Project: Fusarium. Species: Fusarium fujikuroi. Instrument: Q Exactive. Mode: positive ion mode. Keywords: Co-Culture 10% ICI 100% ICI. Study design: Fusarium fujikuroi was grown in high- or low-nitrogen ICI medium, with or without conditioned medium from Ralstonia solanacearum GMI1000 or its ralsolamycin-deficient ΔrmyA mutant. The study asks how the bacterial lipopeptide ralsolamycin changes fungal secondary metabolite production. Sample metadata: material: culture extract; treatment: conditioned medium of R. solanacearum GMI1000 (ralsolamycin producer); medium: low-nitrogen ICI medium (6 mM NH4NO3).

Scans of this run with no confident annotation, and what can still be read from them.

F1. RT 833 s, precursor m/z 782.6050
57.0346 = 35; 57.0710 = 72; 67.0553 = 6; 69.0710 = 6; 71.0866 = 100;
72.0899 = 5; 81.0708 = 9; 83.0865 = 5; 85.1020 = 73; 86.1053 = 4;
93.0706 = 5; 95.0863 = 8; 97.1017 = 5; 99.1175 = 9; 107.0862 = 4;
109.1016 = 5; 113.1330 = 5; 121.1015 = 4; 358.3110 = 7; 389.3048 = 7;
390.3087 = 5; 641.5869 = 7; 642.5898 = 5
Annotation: Best ion formula, uncertain: C45H85NO7P+. Confidence 0.78.
Assigned peaks: 57.0346 C3H5O+; 57.0710 C4H9+; 67.0553 C5H7+; 69.0710 C5H9+; 71.0866 C5H11+; 81.0708 C6H9+; 83.0865 C6H11+; 85.1020 C6H13+; 93.0706 C7H9+; 95.0863 C7H11+; 97.1017 C7H13+; 99.1175 C7H15+; 107.0862 C8H11+; 109.1016 C8H13+; 113.1330 C8H17+; 121.1015 C9H13+; 358.3110 C24H40NO+; 389.3048 C25H41O3+; 641.5869 C43H77O3+

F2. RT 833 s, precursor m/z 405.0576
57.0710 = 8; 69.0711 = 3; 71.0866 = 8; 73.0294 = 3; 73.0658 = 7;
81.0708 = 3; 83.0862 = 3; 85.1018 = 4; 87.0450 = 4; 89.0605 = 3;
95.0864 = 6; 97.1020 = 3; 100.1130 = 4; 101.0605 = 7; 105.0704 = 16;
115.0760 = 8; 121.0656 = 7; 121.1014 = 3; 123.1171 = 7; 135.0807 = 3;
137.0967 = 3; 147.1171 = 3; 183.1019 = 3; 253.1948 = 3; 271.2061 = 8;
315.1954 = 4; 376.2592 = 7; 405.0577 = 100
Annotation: Best ion formula, uncertain: C20H14NaO8+. This ion alone may not settle the call.

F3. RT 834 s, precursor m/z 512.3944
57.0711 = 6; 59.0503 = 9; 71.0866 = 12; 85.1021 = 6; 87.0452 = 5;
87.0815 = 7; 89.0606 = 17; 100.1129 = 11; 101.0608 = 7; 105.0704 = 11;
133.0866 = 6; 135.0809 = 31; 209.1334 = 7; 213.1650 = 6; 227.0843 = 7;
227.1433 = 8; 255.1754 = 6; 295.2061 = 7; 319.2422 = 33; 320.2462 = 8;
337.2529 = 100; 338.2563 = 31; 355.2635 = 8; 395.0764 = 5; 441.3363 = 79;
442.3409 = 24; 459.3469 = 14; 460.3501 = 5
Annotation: Ion formula C29H54NO6+; adduct and structure open.

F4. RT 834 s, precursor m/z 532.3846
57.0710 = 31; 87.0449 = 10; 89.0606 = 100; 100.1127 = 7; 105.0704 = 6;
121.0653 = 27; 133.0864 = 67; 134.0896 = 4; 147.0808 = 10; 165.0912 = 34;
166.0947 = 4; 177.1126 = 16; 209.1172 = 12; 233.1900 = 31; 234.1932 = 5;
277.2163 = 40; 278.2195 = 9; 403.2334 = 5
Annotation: Likely CC(C)(C)CC(C)(C)c1ccc(OCCOCCOCCOCCOCCOCCOCCO)cc1 (C28H50O8, [M+NH4]+). Confidence 0.77.
Assigned peaks: 57.0710 C4H9+; 87.0449 C4H7O2+; 105.0704 C8H9+; 121.0653 C8H9O+; 147.0808 C10H11O+; 165.0912 C10H13O2+; 209.1172 C12H17O3+; 233.1900 C16H25O+; 277.2163 C18H29O2+; 403.2334 C20H35O8+
Possible structures for C28H50O8 [M+NH4]+ (probability): CC(C)(C)CC(C)(C)c1ccc(OCCOCCOCCOCCOCCOCCOCCO)cc1 (0.77); none of these (0.23)

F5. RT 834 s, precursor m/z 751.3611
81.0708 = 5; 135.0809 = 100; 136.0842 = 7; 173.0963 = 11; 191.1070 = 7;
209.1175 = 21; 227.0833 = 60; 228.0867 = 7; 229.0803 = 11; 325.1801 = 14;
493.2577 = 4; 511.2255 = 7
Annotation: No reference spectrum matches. No confident formula. Fragments with one fitting formula: 135.0809 C9H11O+, 81.0708 C6H9+.

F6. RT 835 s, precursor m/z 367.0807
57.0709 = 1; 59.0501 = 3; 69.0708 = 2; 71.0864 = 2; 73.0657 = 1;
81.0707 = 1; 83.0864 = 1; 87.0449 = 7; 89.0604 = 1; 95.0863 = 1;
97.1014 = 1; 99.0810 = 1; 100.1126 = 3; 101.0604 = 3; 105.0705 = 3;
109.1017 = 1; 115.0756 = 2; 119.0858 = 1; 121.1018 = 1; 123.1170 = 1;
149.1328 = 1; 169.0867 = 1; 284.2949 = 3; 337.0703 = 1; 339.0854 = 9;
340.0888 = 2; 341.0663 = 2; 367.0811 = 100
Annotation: Best ion formula, uncertain: C20H15O7+.

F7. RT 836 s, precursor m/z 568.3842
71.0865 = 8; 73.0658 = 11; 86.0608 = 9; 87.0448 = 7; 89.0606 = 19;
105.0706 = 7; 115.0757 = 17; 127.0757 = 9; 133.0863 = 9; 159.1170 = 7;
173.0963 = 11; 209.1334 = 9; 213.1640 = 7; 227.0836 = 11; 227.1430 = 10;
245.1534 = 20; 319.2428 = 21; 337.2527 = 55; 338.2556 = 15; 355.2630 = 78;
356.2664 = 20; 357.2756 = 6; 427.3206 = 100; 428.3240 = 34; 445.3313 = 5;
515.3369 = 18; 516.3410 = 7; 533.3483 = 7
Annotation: C31H54NO8+; most likely C31H50O8 as [M+NH4]+. No structure assigned.

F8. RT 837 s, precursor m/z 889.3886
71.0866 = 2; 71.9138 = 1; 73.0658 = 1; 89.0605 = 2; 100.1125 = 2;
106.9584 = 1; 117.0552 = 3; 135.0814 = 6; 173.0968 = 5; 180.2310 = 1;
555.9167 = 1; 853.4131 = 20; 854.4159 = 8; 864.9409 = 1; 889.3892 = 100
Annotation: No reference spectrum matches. No confident formula. Mass differences fit HCl to 853.4131. Fragments with one fitting formula: 135.0814 C9H11O+, 117.0552 C5H9O3+, 100.1125 C6H14N+, 89.0605 C4H9O2+, 73.0658 C4H9O+.

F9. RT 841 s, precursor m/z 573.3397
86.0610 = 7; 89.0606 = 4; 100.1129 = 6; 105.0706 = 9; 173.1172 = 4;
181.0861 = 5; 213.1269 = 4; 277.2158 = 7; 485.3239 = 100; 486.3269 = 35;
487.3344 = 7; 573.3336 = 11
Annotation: C31H50NaO8+; most likely C31H50O8 as [M+Na]+. No structure assigned. This ion alone may not settle the call. Confidence 0.71.
Assigned peaks: 105.0706 C8H9+; 173.1172 C9H17O3+; 181.0861 C10H13O3+; 213.1269 C15H17O+; 485.3239 C28H46NaO5+

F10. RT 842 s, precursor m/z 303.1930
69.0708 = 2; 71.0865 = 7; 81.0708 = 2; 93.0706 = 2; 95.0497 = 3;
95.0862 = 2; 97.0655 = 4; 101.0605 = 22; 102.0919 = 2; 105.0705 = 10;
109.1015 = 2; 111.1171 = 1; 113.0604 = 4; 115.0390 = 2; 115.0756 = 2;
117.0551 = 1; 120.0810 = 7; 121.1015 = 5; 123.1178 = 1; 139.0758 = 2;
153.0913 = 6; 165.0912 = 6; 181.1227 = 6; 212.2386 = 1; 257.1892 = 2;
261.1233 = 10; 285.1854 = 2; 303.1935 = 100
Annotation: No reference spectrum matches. No confident formula. Fragments with one fitting formula: 123.1178 C9H15+, 121.1015 C9H13+, 117.0551 C5H9O3+, 115.0756 C6H11O2+, 115.0390 C5H7O3+, 113.0604 C6H9O2+, 111.1171 C8H15+, 109.1015 C8H13+, 105.0705 C8H9+, 102.0919 C5H12NO+, 101.0605 C5H9O2+, 97.0655 C6H9O+, 95.0862 C7H11+, 95.0497 C6H7O+, 93.0706 C7H9+, 81.0708 C6H9+, 69.0708 C5H9+.

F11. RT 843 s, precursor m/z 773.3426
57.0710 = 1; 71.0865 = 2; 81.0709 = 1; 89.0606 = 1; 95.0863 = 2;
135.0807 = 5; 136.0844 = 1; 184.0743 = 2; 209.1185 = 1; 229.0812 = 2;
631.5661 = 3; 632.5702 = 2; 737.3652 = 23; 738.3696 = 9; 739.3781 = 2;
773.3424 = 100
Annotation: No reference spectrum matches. No confident formula. Fragments with one fitting formula: 95.0863 C7H11+, 89.0606 C4H9O2+, 81.0709 C6H9+, 71.0865 C5H11+.

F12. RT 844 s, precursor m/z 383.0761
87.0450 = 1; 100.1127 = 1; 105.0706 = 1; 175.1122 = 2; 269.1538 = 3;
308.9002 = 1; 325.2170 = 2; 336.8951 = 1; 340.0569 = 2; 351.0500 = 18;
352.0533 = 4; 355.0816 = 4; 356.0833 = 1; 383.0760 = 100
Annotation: Best ion formula, uncertain: C20H15O8+. Confidence 0.70.
Assigned peaks: 87.0450 C4H7O2+; 105.0706 C8H9+; 351.0500 C19H11O7+; 355.0816 C19H15O7+; 383.0760 precursor

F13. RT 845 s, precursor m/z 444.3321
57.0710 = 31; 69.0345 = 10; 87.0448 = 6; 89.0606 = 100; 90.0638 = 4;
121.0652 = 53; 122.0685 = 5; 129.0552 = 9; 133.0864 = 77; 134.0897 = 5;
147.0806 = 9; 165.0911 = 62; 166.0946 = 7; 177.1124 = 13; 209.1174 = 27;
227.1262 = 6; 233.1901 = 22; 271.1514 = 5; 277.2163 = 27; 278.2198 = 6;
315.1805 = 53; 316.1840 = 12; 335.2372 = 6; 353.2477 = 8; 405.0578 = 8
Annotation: Likely CC(C)(C)CC(C)(C)c1ccc(OCCOCCOCCOCCOCCO)cc1 (C24H42O6, [M+NH4]+). Class: Benzene and substituted derivatives. Confidence 0.75.
Assigned peaks: 57.0710 C4H9+; 69.0345 C4H5O+; 87.0448 C4H7O2+; 121.0652 C8H9O+; 129.0552 C6H9O3+; 147.0806 C10H11O+; 165.0911 C10H13O2+; 209.1174 C12H17O3+; 233.1901 C16H25O+; 315.1805 C16H27O6+
Possible structures for C24H42O6 [M+NH4]+ (probability): CC(C)(C)CC(C)(C)c1ccc(OCCOCCOCCOCCOCCO)cc1 (0.75); none of these (0.25)

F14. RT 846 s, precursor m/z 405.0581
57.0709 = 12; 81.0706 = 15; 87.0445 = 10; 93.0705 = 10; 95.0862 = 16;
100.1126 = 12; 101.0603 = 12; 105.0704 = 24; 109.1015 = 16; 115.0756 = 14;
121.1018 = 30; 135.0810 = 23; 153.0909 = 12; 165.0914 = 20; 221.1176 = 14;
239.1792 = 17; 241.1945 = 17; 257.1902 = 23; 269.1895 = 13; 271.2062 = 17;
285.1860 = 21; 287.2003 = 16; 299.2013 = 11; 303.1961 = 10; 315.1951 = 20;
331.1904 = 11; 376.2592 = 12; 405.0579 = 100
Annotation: Best ion formula, uncertain: C20H14NaO8+.

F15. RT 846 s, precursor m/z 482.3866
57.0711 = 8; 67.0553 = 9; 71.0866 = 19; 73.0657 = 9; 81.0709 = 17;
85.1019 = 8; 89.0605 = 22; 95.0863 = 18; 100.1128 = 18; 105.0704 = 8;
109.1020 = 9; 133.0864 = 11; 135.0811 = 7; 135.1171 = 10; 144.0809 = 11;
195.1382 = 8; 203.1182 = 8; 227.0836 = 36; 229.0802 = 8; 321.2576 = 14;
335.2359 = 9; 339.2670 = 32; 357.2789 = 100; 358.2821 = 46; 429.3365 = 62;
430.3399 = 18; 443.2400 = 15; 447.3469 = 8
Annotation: Ion formula C28H52NO5+; adduct and structure open.

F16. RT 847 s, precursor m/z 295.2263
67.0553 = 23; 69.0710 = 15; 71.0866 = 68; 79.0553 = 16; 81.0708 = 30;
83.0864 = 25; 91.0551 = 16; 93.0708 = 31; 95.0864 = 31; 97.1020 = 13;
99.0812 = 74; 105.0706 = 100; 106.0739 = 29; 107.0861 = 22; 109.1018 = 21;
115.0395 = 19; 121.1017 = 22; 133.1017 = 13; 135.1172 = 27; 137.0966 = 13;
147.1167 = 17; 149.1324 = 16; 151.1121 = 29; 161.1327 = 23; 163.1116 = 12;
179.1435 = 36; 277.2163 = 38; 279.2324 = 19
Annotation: A weak lead: FA 18:3;O, C18H30O3, [M+H]+. Confidence 0.52.
Assigned peaks: 67.0553 C5H7+; 69.0710 C5H9+; 71.0866 C5H11+; 79.0553 C6H7+; 81.0708 C6H9+; 83.0864 C6H11+; 91.0551 C7H7+; 93.0708 C7H9+; 95.0864 C7H11+; 97.1020 C7H13+; 99.0812 C6H11O+; 105.0706 C8H9+; 107.0861 C8H11+; 109.1018 C8H13+; 115.0395 C5H7O3+; 121.1017 C9H13+; 133.1017 C10H13+; 135.1172 C10H15+; 137.0966 C9H13O+; 147.1167 C11H15+; 149.1324 C11H17+; 151.1121 C10H15O+; 161.1327 C12H17+; 163.1116 C11H15O+; 179.1435 C12H19O+; 277.2163 C18H29O2+

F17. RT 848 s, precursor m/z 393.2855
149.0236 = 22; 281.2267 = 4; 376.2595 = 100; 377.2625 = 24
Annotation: Best ion formula, uncertain: C21H37N4O3+. Confidence 0.64.
Assigned peaks: 149.0236 C8H5O3+; 376.2595 C21H34N3O3+
Possible structures for C21H33N3O3 [M+NH4]+ (probability): CC(C)(C)C(=O)Nc1cc(NC(=O)C(C)(C)C)cc(NC(=O)C(C)(C)C)c1 (0.25); none of these (0.75)

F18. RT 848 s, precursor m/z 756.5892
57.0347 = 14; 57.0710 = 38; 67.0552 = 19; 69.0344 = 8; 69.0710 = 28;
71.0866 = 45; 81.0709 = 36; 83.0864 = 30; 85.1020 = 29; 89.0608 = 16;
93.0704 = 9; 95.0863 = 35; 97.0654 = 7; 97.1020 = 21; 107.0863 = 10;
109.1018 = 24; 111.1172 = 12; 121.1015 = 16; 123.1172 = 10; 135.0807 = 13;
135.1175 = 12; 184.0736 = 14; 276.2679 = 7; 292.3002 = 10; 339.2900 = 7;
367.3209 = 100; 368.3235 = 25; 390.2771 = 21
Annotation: Probably PE O-38:3, C43H82NO7P, as [M+H]+. Confidence 0.78.
Assigned peaks: 67.0552 C5H7+; 69.0344 C4H5O+; 69.0710 C5H9+; 71.0866 C5H11+; 81.0709 C6H9+; 83.0864 C6H11+; 85.1020 C6H13+; 93.0704 C7H9+; 95.0863 C7H11+; 97.0654 C6H9O+; 97.1020 C7H13+; 107.0863 C8H11+; 109.1018 C8H13+; 111.1172 C8H15+; 121.1015 C9H13+; 123.1172 C9H15+; 135.0807 C9H11O+; 135.1175 C10H15+; 184.0736 C5H15NO4P+; 292.3002 C20H38N+; 339.2900 C21H39O3+; 367.3209 C23H43O3+; 390.2771 C20H41NO4P+

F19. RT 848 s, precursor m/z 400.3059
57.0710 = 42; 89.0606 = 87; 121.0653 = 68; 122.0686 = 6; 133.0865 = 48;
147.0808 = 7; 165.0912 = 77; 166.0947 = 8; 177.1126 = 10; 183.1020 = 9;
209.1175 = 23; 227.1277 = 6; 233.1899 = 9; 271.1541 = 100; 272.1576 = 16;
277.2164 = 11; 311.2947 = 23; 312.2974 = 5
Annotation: Likely Triton X-45(n=4), CC(C)(C)CC(C)(C)c1ccc(OCCOCCOCCOCCO)cc1 (C22H38O5, [M+NH4]+). Confidence 0.78.
Assigned peaks: 57.0710 C4H9+; 121.0653 C8H9O+; 147.0808 C10H11O+; 165.0912 C10H13O2+; 183.1020 C10H15O3+; 209.1175 C12H17O3+; 227.1277 C12H19O4+; 271.1541 C14H23O5+; 311.2947 C20H39O2+
Possible structures for C22H38O5 [M+NH4]+ (probability): Triton X-45(n=4), CC(C)(C)CC(C)(C)c1ccc(OCCOCCOCCOCCO)cc1 (0.78); none of these (0.22)
